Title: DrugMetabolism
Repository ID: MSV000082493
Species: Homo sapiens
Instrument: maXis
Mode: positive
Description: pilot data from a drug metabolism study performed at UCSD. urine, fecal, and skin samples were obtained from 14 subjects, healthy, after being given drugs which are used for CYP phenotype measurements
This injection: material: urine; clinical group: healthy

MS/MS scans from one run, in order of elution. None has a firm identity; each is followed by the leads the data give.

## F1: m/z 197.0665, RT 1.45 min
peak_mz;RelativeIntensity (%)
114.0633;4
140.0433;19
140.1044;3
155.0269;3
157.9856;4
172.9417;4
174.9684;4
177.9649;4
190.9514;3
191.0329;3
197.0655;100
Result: Ion formula C7H9N4O3+; adduct and structure open. A better scan would help confirm this.

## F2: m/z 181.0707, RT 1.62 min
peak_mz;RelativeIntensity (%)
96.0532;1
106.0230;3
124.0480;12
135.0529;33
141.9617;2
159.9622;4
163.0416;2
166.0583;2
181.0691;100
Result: Ion formula C7H9N4O2+; adduct and structure open. A better scan would help confirm this.

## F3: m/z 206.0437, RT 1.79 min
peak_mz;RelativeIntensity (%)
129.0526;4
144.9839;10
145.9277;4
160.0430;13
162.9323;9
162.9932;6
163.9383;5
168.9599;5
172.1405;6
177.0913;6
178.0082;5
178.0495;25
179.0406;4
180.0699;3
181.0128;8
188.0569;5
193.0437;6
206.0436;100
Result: Ion formula C10H8NO4+; adduct and structure open. A better scan would help confirm this.
